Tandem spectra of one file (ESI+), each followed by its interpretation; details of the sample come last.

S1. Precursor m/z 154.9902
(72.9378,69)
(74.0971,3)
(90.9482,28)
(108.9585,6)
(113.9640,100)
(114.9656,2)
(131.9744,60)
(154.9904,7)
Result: Likely inorganic or metal-containing ion. Confidence 0.80. It comes off at 6.1 min.

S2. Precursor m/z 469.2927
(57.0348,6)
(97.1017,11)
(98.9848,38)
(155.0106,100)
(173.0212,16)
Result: A weak lead: LPG O-16:1, C22H45O8P, [M+H]+. Confidence 0.69. It comes off at 6.6 min.
Assigned peaks: 97.1017 C7H13+; 98.9848 H4O4P+; 155.0106 C3H8O5P+; 173.0212 C3H10O6P+

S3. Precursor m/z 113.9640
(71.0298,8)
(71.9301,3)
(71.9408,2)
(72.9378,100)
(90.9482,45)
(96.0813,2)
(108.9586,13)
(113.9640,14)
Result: Probably not a sample metabolite as such: iron adduct ion, FeC2H4NO+. Confidence 0.97. It comes off at 6.0 min.

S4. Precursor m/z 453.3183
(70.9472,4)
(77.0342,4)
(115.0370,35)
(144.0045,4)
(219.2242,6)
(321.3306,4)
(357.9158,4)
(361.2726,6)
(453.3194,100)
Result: Tentative composition C24H46NaO6+. Confidence 0.62. It comes off at 6.5 min.
Assigned peaks: 115.0370 C3H8NaO3+; 361.2726 C21H38NaO3+; 453.3194 C24H46NaO6+ precursor
Chance of each structure for C24H46O6 [M+Na]+: 49% Sorbitan stearate, CCCCCCCCCCCCCCCCCC(=O)OCC(O)C1OCC(O)C1O; 51% other

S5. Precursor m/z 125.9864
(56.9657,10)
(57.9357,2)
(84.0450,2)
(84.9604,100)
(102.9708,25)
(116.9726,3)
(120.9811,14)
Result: Probably not a sample metabolite as such: calcium adduct ion, CaC3H4NO2+. Confidence 0.65. It comes off at 6.6 min.

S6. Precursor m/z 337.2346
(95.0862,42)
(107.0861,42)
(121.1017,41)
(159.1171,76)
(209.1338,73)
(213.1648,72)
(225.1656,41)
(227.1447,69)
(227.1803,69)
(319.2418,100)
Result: Tentative composition C20H33O4+. Confidence 0.71. It comes off at 5.6 min.
Assigned peaks: 95.0862 C7H11+; 107.0861 C8H11+; 121.1017 C9H13+; 159.1171 C12H15+; 227.1803 C17H23+

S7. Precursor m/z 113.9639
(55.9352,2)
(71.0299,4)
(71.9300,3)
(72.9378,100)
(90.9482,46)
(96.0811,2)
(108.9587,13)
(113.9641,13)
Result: Probably not a sample metabolite as such: iron adduct ion, FeC2H4NO+. Confidence 0.97. It comes off at 5.5 min.

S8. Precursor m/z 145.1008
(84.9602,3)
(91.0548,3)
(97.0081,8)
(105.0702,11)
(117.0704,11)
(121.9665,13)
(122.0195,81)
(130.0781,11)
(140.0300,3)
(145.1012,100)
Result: Composition C11H13+; not identified further. It comes off at 5.4 min.

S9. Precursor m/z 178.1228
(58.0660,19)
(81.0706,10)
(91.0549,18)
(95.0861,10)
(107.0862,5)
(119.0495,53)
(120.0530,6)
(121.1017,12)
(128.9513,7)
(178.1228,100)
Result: C11H16NO+; most likely C11H16NO as [M]+. No structure assigned. Confidence 0.85. It comes off at 6.6 min.
Assigned peaks: 58.0660 C3H8N+; 81.0706 C6H9+; 91.0549 C7H7+; 95.0861 C7H11+; 107.0862 C8H11+; 119.0495 C8H7O+; 121.1017 C9H13+; 178.1228 C11H16NO+ precursor
Chance of each structure for C11H16NO [M]+: 35% (2-formylphenyl)methyl-trimethylazanium, C[N+](C)(C)Cc1ccccc1C=O; 14% trimethyl(phenacyl)azanium, C[N+](C)(C)CC(=O)c1ccccc1; 12% (3-formylphenyl)methyl-trimethylazanium, C[N+](C)(C)Cc1cccc(C=O)c1; 10% (4-formylphenyl)methyl-trimethylazanium, C[N+](C)(C)Cc1ccc(C=O)cc1; 29% other

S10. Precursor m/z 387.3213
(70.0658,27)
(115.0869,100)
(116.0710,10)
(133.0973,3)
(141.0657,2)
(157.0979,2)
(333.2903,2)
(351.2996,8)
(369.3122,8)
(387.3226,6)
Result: Tentatively 3-hydroxyhexadecanoyl ornithine, CCCCCCCCCCCCCC(O)CC(=O)NC(CCCN)C(=O)O or a related isomer (C21H42N2O4, [M+H]+). Class: Carboxylic acids and derivatives. Confidence 0.56. It comes off at 5.5 min.
Assigned peaks: 70.0658 C4H8N+; 115.0869 C5H11N2O+; 116.0710 C5H10NO2+; 369.3122 C21H41N2O3+; 387.3226 C21H43N2O4+ precursor
Chance of each structure for C21H42N2O4 [M+H]+: 56% 3-hydroxyhexadecanoyl ornithine, CCCCCCCCCCCCCC(O)CC(=O)NC(CCCN)C(=O)O; 44% other

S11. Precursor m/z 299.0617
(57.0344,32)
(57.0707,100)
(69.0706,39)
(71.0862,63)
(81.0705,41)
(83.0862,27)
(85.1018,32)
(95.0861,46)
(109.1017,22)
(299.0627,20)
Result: Likely metal adduct ion. A better scan would help confirm this. Confidence 0.73. It comes off at 5.9 min.

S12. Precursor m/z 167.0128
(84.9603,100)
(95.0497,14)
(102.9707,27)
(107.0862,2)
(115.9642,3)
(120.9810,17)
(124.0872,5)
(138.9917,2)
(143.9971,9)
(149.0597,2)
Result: Likely inorganic or metal-containing ion. Confidence 0.80. It comes off at 5.6 min.

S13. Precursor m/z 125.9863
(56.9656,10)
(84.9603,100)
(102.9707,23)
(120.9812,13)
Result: Probably not a sample metabolite as such: calcium adduct ion, CaC3H4NO2+. Confidence 0.65. It comes off at 5.6 min.

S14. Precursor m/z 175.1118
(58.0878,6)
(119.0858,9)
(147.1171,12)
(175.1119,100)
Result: C12H15O+; most likely C12H14O as [M+H]+. No structure assigned. Confidence 0.85. It comes off at 6.1 min.
Assigned peaks: 119.0858 C9H11+; 147.1171 C11H15+; 175.1119 C12H15O+ precursor
Chance of each structure: 27% 7,8-dimethyl-3,4-dihydro-1H-naphthalen-2-one, Cc1ccc2c(c1C)CC(=O)CC2 as [M+H]+; 12% 1,2,3,5,6,7-hexahydro-s-indacen-4-ol, Oc1c2c(cc3c1CCC3)CCC2 as [M+H]+; 10% 5,6-dimethyl-3,4-dihydro-1H-naphthalen-2-one, Cc1ccc2c(c1C)CCC(=O)C2 as [M+H]+; 5% ibufenac, CC(C)Cc1ccc(CC(=O)O)cc1 as [M+H-H2O]+; 46% other

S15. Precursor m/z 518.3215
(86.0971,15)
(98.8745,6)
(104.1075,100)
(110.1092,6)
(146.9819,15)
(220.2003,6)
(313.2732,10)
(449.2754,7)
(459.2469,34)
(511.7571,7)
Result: Likely the lipid LPC 16:0 (C24H50NO7P, [M+Na]+). Confidence 0.70. It comes off at 6.2 min.
Assigned peaks: 86.0971 C5H12N+; 104.1075 C5H14NO+; 146.9819 C2H5NaO4P+

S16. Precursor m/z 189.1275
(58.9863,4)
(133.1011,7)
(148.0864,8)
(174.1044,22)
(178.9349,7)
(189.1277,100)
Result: C13H17O+; most likely C13H16O as [M+H]+. No structure assigned. Confidence 0.75. It comes off at 6.2 min.
Assigned peaks: 133.1011 C10H13+; 174.1044 C12H14O+•; 189.1277 C13H17O+ precursor
Chance of each structure for C13H16O [M+H]+: 7% 4-methyl-3,5-bis(prop-2-enyl)phenol, C=CCc1cc(O)cc(CC=C)c1C; 4% 5-ethenyl-4a-methyl-4,7-dihydro-3H-naphthalen-2-ol, C=CC1=CCC=C2C=C(O)CCC12C; 4% 4-methoxy-1,2-bis(prop-2-enyl)benzene, C=CCc1ccc(OC)cc1CC=C; 85% other

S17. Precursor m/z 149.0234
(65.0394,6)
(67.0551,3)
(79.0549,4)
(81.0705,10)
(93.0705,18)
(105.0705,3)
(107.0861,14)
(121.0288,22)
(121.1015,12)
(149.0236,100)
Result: Composition C8H5O3+; not identified further. It comes off at 6.7 min.

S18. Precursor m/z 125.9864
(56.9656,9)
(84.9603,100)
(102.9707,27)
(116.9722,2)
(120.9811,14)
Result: Probably not a sample metabolite as such: calcium adduct ion, CaC3H4NO2+. Confidence 0.65. It comes off at 6.1 min.

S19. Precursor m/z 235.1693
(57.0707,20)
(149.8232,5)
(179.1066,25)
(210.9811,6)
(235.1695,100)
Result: C15H23O2+; most likely C15H22O2 as [M+H]+. No structure assigned. Confidence 0.84. It comes off at 6.3 min.
Assigned peaks: 57.0707 C4H9+; 179.1066 C11H15O2+; 235.1695 C15H23O2+ precursor
Chance of each structure for C15H22O2 [M+H]+: 34% 3,5-Ditert-butyl-4-hydroxybenzaldehyde, CC(C)(C)c1cc(C=O)cc(C(C)(C)C)c1O; 10% 3,5-Di-tert-butylsalicylaldehyde, CC(C)(C)c1cc(C=O)c(O)c(C(C)(C)C)c1; 5% 1-(4-butoxyphenyl)pentan-1-one, CCCCOc1ccc(C(=O)CCCC)cc1; 51% other

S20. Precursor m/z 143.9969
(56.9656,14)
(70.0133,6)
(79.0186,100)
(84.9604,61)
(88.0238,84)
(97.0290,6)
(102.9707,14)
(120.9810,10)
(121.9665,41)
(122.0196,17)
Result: Low-mass fragments fit 97.0290 C5H5O2+, 79.0186 C5H3O+. No confident formula. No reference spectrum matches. It comes off at 6.6 min.

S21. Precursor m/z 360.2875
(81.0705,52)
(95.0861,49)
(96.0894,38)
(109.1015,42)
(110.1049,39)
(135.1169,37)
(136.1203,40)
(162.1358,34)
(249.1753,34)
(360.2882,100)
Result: Low-mass fragments fit 135.1169 C10H15+, 109.1015 C8H13+, 95.0861 C7H11+, 81.0705 C6H9+. No confident formula. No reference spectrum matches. It comes off at 5.7 min.

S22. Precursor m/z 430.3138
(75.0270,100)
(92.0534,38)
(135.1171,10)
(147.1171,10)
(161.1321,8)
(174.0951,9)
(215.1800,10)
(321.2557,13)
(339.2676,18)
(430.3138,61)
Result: C27H44NOS+; most likely C27H47NO3S as [M+H-2H2O]+. No structure assigned. Confidence 0.79. It comes off at 6.0 min.
Assigned peaks: 75.0270 C3H7S+; 92.0534 C3H10NS+; 135.1171 C10H15+; 147.1171 C11H15+; 161.1321 C12H17+; 174.0951 C8H16NOS+; 215.1800 C16H23+; 430.3138 C27H44NOS+ precursor
Chance of each structure for C27H47NO3S [M+H-2H2O]+: 24% CSCCNC(=O)CCC(C)C1CCC2C3C(O)CC4CC(O)CCC4(C)C3CCC12C; 11% CSCCNC(=O)CCC(C)C1CCC2C3CC(O)C4CC(O)CCC4(C)C3CCC12C (in silico); 4% CSCCNC(=O)CCC(C)C1CCC2C3CCC4CC(O)CCC4(C)C3CC(O)C12C; 61% other

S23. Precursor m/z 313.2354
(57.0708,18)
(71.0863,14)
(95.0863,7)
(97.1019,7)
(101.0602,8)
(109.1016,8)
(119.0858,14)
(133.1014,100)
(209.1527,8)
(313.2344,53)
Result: Low-mass fragments fit 109.1016 C8H13+, 101.0602 C5H9O2+, 97.1019 C7H13+, 95.0863 C7H11+. No confident formula. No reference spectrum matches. It comes off at 6.3 min.

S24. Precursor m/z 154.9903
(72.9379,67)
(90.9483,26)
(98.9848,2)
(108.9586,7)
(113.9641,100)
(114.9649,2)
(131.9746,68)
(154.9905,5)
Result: Likely inorganic or metal-containing ion. Confidence 0.80. It comes off at 6.6 min.

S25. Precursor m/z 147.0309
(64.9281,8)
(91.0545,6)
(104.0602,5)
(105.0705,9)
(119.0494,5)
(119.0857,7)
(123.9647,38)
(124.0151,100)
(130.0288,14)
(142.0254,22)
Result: No confident formula. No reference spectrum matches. It comes off at 6.1 min.

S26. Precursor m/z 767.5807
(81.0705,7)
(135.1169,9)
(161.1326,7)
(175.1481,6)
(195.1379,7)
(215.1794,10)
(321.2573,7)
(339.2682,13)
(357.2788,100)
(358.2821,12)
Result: Tentatively CC(CCC(=O)OC1CCC2(C)C(CCC3C2CC(O)C2(C)C(C(C)CCC(=O)O)CCC32)C1)C1CCC2C3CCC4CC(O)CCC4(C)C3CC(O)C12C or a related isomer (C48H78O7, [M+H]+). Class: Steroids and steroid derivatives. Confidence 0.51. It comes off at 5.7 min.
Assigned peaks: 81.0705 C6H9+; 135.1169 C10H15+; 161.1326 C12H17+; 175.1481 C13H19+; 195.1379 C12H19O2+; 215.1794 C16H23+; 321.2573 C24H33+; 339.2682 C24H35O+; 357.2788 C24H37O2+

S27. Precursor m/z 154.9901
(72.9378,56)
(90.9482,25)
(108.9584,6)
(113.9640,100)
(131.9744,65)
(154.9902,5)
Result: Likely inorganic or metal-containing ion. Confidence 0.80. It comes off at 5.5 min.

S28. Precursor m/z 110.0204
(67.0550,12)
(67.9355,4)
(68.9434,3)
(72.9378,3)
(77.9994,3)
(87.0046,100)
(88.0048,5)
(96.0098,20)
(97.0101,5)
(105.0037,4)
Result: Probably not a sample metabolite as such: magnesium adduct ion, MgC2H4N3O+. A better scan would help confirm this. Confidence 0.89. It comes off at 5.5 min.

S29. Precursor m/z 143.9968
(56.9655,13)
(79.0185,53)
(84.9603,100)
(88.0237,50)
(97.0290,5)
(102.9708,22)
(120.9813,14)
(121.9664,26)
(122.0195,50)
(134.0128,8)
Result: Low-mass fragments fit 97.0290 C5H5O2+, 79.0185 C5H3O+. No confident formula. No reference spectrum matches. It comes off at 6.1 min.

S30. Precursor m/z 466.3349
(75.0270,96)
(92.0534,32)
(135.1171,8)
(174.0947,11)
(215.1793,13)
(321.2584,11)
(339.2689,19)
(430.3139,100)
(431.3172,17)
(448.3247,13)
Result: Tentatively CSCCNC(=O)CCC(C)C1CCC2C3CCC4CC(O)CCC4(C)C3CC(O)C12C or a related isomer (C27H47NO3S, [M+H]+). Class: Steroids and steroid derivatives. Confidence 0.52. It comes off at 6.0 min.
Assigned peaks: 75.0270 C3H7S+; 92.0534 C3H10NS+; 135.1171 C10H15+; 174.0947 C8H16NOS+; 215.1793 C16H23+; 321.2584 C24H33+; 339.2689 C24H35O+; 430.3139 C27H44NOS+; 448.3247 C27H46NO2S+
Chance of each structure for C27H47NO3S [M+H]+: 25% CSCCNC(=O)CCC(C)C1CCC2C3CCC4CC(O)CCC4(C)C3CC(O)C12C; 19% CSCCNC(=O)CCC(C)C1CCC2C3C(O)CC4CC(O)CCC4(C)C3CCC12C; 56% other

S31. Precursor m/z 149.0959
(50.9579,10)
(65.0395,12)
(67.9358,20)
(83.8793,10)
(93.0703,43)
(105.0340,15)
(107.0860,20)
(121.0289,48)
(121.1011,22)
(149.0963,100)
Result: Composition C10H13O+; not identified further. Confidence 0.99. It comes off at 6.1 min.
Assigned peaks: 65.0395 C5H5+; 93.0703 C7H9+; 105.0340 C7H5O+; 107.0860 C8H11+; 121.1011 C9H13+; 149.0963 C10H13O+ precursor

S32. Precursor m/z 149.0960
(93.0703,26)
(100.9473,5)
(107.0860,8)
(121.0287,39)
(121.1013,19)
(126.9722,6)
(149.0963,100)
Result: Composition C10H13O+; not identified further. Confidence 1.00. It comes off at 5.6 min.
Assigned peaks: 93.0703 C7H9+; 107.0860 C8H11+; 121.1013 C9H13+; 149.0963 C10H13O+ precursor
Chance of each structure for C10H14O2 [M+H-H2O]+: 27% Perillic acid, C=C(C)C1CC=C(C(=O)O)CC1; 73% other

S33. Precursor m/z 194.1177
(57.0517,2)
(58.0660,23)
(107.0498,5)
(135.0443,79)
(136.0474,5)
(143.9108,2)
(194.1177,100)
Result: [M]+ of C11H16NO2; best candidate, uncertain: (4-carboxyphenyl)methyl-trimethylazanium, C[N+](C)(C)Cc1ccc(C(=O)O)cc1. Confidence 0.58. It comes off at 6.4 min.
Assigned peaks: 58.0660 C3H8N+; 107.0498 C7H7O+; 135.0443 C8H7O2+; 194.1177 C11H16NO2+ precursor
Chance of each structure for C11H16NO2 [M]+: 58% (4-carboxyphenyl)methyl-trimethylazanium, C[N+](C)(C)Cc1ccc(C(=O)O)cc1; 6% (3-carboxyphenyl)methyl-trimethylazanium, C[N+](C)(C)Cc1cccc(C(=O)O)c1; 36% other

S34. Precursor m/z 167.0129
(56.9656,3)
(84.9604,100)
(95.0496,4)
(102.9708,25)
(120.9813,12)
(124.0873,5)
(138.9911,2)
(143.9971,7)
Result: Likely inorganic or metal-containing ion. Confidence 0.80. It comes off at 6.2 min.

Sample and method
Species: Rattus norvegicus
MS platform: Q Exactive
Preparation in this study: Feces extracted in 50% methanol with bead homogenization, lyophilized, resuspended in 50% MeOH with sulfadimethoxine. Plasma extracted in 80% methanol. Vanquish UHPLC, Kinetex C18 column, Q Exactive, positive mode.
This injection: extract: methanol-water methanol-water (1:1); material: feces; treatment: control diet; strain: Sprague Dawley; method: C18 reverse phase, positive mode, Q Exactive; sleep: ad libitum; latitude and longitude as deposited: 42.06 N, 87.67 W; time: time point 4
Title: ONR Primary - Stool and Plasma
MassIVE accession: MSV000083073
